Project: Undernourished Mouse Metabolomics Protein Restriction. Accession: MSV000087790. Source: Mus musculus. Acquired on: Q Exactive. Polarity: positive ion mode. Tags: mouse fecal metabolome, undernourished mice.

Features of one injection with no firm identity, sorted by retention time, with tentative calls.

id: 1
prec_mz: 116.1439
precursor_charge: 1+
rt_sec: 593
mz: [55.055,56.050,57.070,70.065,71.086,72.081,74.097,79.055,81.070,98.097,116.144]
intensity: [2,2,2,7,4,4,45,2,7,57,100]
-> Mass differences fit C3H6 to 74.097. Likely formula C7H17N ([M+H]+, ion C7H18N+).

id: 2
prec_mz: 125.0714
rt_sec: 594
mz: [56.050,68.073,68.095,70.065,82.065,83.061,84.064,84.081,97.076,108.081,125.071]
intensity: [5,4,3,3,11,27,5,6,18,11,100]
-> Mass differences fit CO to 97.076, C2H2O to 83.061, HNCO to 82.065. Likely formula C6H8N2O ([M+H]+, ion C6H9N2O+). Confidence 0.75.

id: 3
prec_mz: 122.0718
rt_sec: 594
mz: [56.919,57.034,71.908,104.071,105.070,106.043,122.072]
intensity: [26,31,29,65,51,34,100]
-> The ion is C6H8N3+. A better scan would help confirm this.

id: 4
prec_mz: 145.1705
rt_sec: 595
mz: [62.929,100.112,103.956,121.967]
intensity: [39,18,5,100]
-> Mass differences fit C2H7N to 100.112. Likely formula C8H20N2 ([M+H]+, ion C8H21N2+). Some main peaks are unassigned, so the spectrum may be mixed.

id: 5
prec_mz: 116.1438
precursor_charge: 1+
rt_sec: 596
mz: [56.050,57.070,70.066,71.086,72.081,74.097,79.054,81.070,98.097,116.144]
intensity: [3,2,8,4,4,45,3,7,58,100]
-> Mass differences fit C3H6 to 74.097. Likely formula C7H17N ([M+H]+, ion C7H18N+).

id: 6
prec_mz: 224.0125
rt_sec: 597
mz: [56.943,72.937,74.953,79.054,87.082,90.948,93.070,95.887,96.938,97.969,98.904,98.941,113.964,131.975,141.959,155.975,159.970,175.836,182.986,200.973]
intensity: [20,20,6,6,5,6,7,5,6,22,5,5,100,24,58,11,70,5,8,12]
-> Likely inorganic or metal-containing ion. Confidence 0.80.

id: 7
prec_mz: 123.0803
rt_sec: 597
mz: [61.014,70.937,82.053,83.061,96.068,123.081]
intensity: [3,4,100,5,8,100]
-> Best ion formula, uncertain: C8H11O+. A better scan would help confirm this.

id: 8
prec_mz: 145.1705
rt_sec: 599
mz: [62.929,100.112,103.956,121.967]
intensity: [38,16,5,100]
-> Mass differences fit C2H7N to 100.112. Likely formula C8H20N2 ([M+H]+, ion C8H21N2+). Some main peaks are unassigned, so the spectrum may be mixed.

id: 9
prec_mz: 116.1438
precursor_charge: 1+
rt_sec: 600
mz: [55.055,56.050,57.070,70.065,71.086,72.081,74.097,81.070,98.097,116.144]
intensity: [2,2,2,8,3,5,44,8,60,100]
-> Mass differences fit C3H6 to 74.097. Likely formula C7H17N ([M+H]+, ion C7H18N+).
